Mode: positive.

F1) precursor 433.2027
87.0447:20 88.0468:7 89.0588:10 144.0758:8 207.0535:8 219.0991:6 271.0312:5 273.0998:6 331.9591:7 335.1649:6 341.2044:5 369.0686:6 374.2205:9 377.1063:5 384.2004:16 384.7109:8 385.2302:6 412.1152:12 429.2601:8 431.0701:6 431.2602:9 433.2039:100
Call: Low-mass fragments fit 144.0758 C5H10N3O2+, 89.0588 C4H9O2+, 87.0447 C4H7O2+. Commonly read as 89.0588 (polyethylene glycol unit), though other structures fit. Retention 3.1 min.

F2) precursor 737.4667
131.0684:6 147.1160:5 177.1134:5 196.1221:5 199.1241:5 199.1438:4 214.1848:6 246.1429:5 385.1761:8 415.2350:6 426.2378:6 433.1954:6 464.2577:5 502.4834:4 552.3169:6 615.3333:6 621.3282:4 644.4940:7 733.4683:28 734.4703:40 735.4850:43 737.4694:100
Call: Low-mass fragments fit 147.1160 C11H15+. Retention 6.0 min.

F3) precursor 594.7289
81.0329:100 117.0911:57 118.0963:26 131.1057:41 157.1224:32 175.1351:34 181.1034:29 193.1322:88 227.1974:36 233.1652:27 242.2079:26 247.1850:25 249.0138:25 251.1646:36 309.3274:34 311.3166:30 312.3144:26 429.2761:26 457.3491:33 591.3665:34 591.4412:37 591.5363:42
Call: Low-mass fragments fit 157.1224 C9H17O2+, 117.0911 C6H13O2+. Retention 9.7 min.

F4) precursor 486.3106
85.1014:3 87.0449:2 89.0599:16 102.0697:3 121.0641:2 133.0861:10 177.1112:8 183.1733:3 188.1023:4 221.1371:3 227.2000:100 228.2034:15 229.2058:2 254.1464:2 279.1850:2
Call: Low-mass fragments fit 133.0861 C6H13O3+, 89.0599 C4H9O2+. Commonly read as 89.0599 (polyethylene glycol unit), though other structures fit. Retention 6.2 min.

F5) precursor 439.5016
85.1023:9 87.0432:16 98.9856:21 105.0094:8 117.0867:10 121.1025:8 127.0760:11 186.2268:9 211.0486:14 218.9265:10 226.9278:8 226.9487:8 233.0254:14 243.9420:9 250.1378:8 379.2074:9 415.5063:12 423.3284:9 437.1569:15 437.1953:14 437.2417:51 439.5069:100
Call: Low-mass fragments fit 127.0760 C7H11O2+, 87.0432 C4H7O2+. Retention 10.3 min.

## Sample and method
Organism or sample type: Homo sapiens
Instrument: maXis
Study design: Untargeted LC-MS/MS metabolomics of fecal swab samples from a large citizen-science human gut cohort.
Material: feces
Extract: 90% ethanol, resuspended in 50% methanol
Project: AmericanGut3K dataset
